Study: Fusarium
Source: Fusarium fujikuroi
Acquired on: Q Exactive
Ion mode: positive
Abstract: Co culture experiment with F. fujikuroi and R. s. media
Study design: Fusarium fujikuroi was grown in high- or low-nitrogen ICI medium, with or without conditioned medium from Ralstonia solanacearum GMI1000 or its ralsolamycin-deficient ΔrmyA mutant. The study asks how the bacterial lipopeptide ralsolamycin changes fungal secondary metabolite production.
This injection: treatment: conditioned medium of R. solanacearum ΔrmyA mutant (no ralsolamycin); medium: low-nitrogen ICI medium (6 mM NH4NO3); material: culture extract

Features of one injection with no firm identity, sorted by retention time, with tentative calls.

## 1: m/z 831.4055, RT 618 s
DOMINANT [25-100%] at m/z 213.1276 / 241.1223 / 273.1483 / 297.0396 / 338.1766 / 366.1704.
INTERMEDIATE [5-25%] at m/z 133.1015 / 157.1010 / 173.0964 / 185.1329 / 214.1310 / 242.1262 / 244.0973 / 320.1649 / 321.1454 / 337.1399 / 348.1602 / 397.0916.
C46H59N2O12+; most likely C23H29NO6 as [2M+H]+. No structure assigned. This ion alone may not settle the call. Confidence 0.71.
Peak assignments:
  397.0916: C21H17O8+
  366.1704: C22H24NO4+
  348.1602: C22H22NO3+
  338.1766: C21H24NO3+
  337.1399: C16H21N2O6+
  321.1454: C16H21N2O5+
  320.1649: C21H22NO2+
  297.0396: C16H9O6+
  273.1483: C17H21O3+
  244.0973: C14H14NO3+
  241.1223: C16H17O2+
  213.1276: C15H17O+
  185.1329: C14H17+
  173.0964: C12H13O+
  157.1010: C12H13+
  133.1015: C10H13+

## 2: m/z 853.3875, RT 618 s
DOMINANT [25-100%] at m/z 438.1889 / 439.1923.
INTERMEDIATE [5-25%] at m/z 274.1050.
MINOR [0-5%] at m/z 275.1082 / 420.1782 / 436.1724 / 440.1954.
C46H58N2NaO12+; most likely C23H29NO6 as [2M+Na]+. No structure assigned. This ion alone may not settle the call. Confidence 0.90.
Peak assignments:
  438.1889: C23H29NNaO6+
  274.1050: C13H17NNaO4+

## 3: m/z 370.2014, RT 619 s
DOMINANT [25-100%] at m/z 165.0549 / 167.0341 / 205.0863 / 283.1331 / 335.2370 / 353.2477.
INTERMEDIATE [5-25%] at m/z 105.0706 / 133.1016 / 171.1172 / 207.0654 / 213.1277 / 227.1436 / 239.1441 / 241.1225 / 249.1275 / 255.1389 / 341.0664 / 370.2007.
Tentative composition C22H28NO4+. Confidence 0.60.
Peak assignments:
  370.2007: C22H28NO4+ precursor
  283.1331: C18H19O3+ (C4H9NO lost)
  255.1389: C17H19O2+
  249.1275: C18H17O+
  241.1225: C16H17O2+
  239.1441: C17H19O+
  227.1436: C16H19O+
  213.1277: C15H17O+
  207.0654: C11H11O4+
  205.0863: C12H13O3+
  171.1172: C13H15+
  167.0341: C8H7O4+
  165.0549: C9H9O3+
  133.1016: C10H13+
  105.0706: C8H9+

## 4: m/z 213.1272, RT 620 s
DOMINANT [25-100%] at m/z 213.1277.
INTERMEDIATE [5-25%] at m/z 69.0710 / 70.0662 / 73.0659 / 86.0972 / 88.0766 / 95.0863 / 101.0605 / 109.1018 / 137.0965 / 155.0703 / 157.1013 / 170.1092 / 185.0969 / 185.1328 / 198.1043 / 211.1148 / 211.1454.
Losses from the precursor: CO to 185.1328, C2H4 to 185.0969. Small ions: 157.1013 C12H13+, 137.0965 C9H13O+, 109.1018 C8H13+, 95.0863 C7H11+. Formula: undetermined. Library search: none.

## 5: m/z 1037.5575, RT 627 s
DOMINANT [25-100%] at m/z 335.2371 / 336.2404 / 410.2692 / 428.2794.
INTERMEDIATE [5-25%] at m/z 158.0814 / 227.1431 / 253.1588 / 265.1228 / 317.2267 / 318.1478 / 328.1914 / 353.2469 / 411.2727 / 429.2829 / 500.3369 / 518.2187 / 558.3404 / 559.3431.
Formula: undetermined. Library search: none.

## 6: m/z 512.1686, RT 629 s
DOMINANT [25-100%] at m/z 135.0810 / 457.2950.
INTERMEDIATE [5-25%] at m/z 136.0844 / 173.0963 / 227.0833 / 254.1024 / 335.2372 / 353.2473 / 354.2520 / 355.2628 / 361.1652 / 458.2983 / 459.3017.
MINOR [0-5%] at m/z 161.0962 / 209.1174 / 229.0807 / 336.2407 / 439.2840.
C25H31KNO8+; most likely C25H31NO8 as [M+K]+. No structure assigned. This ion alone may not settle the call. Confidence 0.75.
Peak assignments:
  361.1652: C20H25O6+
  254.1024: C12H16NO5+
  227.0833: C13H16KO+
  209.1174: C12H17O3+
  173.0963: C12H13O+
  161.0962: C11H13O+
  135.0810: C9H11O+

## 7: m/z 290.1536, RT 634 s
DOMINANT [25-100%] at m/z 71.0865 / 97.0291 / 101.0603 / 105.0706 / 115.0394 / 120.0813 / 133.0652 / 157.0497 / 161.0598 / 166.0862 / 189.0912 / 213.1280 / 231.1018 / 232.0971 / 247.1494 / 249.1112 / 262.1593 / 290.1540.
Losses from the precursor: CO to 262.1593, HNCO to 247.1494. Small ions: 120.0813 C8H10N+, 115.0394 C5H7O3+, 105.0706 C8H9+, 101.0603 C5H9O2+, 97.0291 C5H5O2+. Formula: undetermined. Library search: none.

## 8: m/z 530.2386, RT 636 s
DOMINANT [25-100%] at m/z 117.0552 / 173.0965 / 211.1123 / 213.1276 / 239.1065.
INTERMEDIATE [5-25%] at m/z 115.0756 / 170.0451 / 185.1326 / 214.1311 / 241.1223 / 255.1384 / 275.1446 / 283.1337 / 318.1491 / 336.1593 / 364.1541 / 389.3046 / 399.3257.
Ranked ion formulas (unconfirmed): C28H36NO9+ (score 0.70, explains 83%). Under C28H36NO9+: fragments: 364.1541 C22H22NO4+, 336.1593 C21H22NO3+, 318.1491 C21H20NO2+, 283.1337 C18H19O3+, 275.1446 C20H19O+, 255.1384 C17H19O2+, 241.1223 C16H17O2+, 239.1065 C16H15O2+, 213.1276 C15H17O+, 211.1123 C15H15O+, 185.1326 C14H17+, 173.0965 C12H13O+, 170.0451 C7H8NO4+, 117.0552 C5H9O3+, 115.0756 C6H11O2+. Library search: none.

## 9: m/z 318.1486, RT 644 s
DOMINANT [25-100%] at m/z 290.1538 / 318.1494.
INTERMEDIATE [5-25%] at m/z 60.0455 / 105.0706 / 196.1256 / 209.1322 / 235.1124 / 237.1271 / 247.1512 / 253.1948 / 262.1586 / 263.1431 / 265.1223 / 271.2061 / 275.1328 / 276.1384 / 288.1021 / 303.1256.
C21H20NO2+; most likely C21H19NO2 as [M+H]+. No structure assigned. Confidence 0.79.
Peak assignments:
  318.1494: C21H20NO2+ precursor
  303.1256: C20H17NO2+•
  290.1538: C20H20NO+ (CO lost)
  288.1021: C19H14NO2+ (C2H6 lost)
  276.1384: C19H18NO+ (C2H2O lost)
  265.1223: C18H17O2+ (C3H3N lost)
  263.1431: C19H19O+ (C2HNO lost)
  235.1124: C17H15O+ (C4H5NO lost)
  196.1256: C15H16+•
  105.0706: C8H9+
  60.0455: C2H6NO+

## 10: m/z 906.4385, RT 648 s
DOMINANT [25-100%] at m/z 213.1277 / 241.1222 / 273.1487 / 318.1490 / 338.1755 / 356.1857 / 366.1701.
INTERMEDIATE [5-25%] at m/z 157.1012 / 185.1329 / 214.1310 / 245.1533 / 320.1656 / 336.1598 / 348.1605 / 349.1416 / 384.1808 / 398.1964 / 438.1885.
Small ions: 157.1012 C12H13+. Formula: undetermined. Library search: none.

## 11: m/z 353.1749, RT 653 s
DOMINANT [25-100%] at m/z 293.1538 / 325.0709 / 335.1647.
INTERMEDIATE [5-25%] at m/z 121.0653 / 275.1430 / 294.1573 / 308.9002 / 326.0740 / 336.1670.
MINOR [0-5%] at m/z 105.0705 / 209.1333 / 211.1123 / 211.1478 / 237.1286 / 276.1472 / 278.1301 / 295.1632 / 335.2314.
Ranked ion formulas (unconfirmed): C22H25O4+ (score 0.94, explains 58%). Under C22H25O4+: fragment formulas: 335.1647 C22H23O3+, 293.1538 C20H21O2+, 275.1430 C20H19O+, 121.0653 C8H9O+. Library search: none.

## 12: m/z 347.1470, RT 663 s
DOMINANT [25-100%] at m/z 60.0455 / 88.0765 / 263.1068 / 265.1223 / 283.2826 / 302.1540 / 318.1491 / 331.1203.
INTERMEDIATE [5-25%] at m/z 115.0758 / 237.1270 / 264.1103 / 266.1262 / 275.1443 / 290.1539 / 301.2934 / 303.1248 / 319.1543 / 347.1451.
Small ions: 115.0758 C6H11O2+, 88.0765 C4H10NO+. Formula: undetermined. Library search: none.

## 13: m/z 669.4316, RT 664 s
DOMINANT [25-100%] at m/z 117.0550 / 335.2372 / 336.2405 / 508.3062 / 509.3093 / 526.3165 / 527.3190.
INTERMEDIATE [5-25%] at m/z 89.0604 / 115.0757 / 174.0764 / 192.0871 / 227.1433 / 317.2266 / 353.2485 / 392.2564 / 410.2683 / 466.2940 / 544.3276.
Small ions: 117.0550 C5H9O3+, 115.0757 C6H11O2+, 89.0604 C4H9O2+. Ranked ion formulas (unconfirmed): C35H61N2O10+ (score 0.20, explains 90%). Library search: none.

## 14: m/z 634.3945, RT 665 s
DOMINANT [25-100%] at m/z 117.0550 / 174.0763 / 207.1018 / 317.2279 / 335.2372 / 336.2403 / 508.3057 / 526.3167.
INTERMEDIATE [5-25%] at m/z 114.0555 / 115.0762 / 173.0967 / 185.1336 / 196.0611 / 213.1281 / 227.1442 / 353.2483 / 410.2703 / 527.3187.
Ranked ion formulas (unconfirmed): C35H56NO9+ (score 0.74, explains 96%). Under C35H56NO9+: peaks explained: 410.2703 C26H36NO3+, 353.2483 C24H33O2+, 335.2372 C24H31O+, 317.2279 C24H29+, 227.1442 C16H19O+, 213.1281 C15H17O+, 207.1018 C12H15O3+, 196.0611 C9H10NO4+, 185.1336 C14H17+, 174.0763 C7H12NO4+, 173.0967 C12H13O+, 117.0550 C5H9O3+, 115.0762 C6H11O2+. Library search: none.

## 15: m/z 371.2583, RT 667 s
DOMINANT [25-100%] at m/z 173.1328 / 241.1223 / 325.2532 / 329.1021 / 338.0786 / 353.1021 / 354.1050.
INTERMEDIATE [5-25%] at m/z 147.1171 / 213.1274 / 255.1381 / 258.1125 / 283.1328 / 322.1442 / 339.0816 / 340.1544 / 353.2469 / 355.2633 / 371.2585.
Tentative composition C24H35O3+. Much of the strong signal is not assigned to this ion.

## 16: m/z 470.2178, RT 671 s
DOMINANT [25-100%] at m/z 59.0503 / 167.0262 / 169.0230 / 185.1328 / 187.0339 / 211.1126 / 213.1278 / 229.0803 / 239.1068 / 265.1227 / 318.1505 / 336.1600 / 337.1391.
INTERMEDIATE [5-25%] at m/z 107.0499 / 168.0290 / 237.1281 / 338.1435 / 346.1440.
Tentative composition C26H32NO7+. This ion alone may not settle the call. Confidence 0.86.
Peak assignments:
  336.1600: C21H22NO3+
  318.1505: C21H20NO2+
  265.1227: C18H17O2+
  239.1068: C16H15O2+
  237.1281: C17H17O+
  213.1278: C15H17O+
  211.1126: C15H15O+
  185.1328: C14H17+
  168.0290: C7H6NO4+
  107.0499: C7H7O+
  59.0503: C3H7O+

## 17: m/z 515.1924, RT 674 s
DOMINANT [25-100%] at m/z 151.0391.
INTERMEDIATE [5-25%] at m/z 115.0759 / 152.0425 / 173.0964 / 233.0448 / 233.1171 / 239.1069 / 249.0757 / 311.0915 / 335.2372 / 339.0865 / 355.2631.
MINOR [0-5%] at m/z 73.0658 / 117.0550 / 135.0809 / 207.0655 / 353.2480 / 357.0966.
Small ions: 115.0759 C6H11O2+. Ranked ion formulas (unconfirmed): C27H31O10+ (score 0.18, explains 77%). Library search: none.

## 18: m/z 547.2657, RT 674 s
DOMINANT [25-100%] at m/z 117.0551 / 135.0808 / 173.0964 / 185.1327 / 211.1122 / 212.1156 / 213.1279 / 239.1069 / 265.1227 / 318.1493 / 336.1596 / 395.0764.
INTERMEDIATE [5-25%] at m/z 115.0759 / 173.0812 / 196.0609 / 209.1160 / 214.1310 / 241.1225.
Small ions: 135.0808 C9H11O+, 117.0551 C5H9O3+, 115.0759 C6H11O2+. Formula: undetermined. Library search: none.

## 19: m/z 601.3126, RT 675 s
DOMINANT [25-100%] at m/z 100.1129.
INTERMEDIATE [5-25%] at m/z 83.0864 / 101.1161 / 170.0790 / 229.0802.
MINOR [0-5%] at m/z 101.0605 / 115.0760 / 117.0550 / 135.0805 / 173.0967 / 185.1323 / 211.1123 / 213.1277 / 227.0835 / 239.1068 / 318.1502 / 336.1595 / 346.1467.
Small ions: 100.1129 C6H14N+, 83.0864 C6H11+. Formula: undetermined. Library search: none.

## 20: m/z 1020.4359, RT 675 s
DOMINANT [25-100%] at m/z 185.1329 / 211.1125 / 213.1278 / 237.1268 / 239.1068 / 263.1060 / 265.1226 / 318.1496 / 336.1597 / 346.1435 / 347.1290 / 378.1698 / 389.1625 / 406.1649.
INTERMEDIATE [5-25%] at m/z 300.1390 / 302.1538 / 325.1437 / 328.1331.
Formula: undetermined. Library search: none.

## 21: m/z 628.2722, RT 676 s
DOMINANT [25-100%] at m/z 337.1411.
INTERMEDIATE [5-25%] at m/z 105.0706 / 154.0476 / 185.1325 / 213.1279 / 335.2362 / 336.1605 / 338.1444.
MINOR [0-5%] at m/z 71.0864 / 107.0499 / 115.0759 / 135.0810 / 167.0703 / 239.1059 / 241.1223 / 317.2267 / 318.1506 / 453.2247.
Small ions: 105.0706 C8H9+. Ranked ion formulas (unconfirmed): C26H47NO14P+ (score 0.24, explains 100%). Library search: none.

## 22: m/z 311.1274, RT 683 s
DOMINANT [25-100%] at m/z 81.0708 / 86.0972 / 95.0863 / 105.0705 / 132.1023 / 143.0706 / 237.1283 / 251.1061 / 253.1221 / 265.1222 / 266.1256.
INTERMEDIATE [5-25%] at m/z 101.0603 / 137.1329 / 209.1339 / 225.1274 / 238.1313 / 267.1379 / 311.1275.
Losses from the precursor: CO2 to 267.1379, CH2O2 to 265.1222, C2H2O3 to 237.1283, C3H2O3 to 225.1274. Small ions: 143.0706 C7H11O3+, 137.1329 C10H17+, 132.1023 C6H14NO2+, 105.0705 C8H9+, 101.0603 C5H9O2+, 95.0863 C7H11+, 86.0972 C5H12N+, 81.0708 C6H9+. Formula: undetermined. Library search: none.

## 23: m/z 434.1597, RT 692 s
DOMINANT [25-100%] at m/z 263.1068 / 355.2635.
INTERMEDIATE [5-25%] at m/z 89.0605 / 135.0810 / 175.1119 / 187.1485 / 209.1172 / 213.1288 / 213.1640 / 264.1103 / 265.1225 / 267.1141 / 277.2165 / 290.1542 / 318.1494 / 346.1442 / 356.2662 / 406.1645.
Small ions: 135.0810 C9H11O+, 89.0605 C4H9O2+. Formula: undetermined. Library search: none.

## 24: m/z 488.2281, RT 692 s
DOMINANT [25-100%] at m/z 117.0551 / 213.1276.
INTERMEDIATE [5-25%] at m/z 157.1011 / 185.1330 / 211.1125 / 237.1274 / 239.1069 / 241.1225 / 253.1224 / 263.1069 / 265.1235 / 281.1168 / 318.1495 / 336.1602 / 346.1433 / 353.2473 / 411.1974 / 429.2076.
C26H34NO8+; most likely C26H33NO8 as [M+H]+. No structure assigned. Confidence 0.90.
Peak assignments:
  353.2473: C24H33O2+
  336.1602: C21H22NO3+
  265.1235: C18H17O2+
  263.1069: C18H15O2+
  253.1224: C17H17O2+
  241.1225: C16H17O2+
  239.1069: C16H15O2+
  237.1274: C17H17O+
  213.1276: C15H17O+
  211.1125: C15H15O+
  185.1330: C14H17+
  157.1011: C12H13+
  117.0551: C5H9O3+

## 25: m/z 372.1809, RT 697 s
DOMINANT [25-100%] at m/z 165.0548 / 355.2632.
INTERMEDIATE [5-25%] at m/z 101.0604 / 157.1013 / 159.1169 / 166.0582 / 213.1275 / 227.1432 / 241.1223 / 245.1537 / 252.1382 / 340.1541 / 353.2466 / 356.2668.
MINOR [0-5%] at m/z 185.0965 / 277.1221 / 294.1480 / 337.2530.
Tentative composition C21H26NO5+. Confidence 0.84.
Peak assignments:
  340.1541: C20H22NO4+ (CH4O lost)
  277.1221: C19H17O2+ (C2H9NO3 lost)
  252.1382: C17H18NO+
  245.1537: C16H21O2+
  241.1223: C16H17O2+
  227.1432: C16H19O+
  213.1275: C15H17O+
  185.0965: C13H13O+
  165.0548: C9H9O3+
  159.1169: C12H15+
  157.1013: C12H13+
  101.0604: C5H9O2+
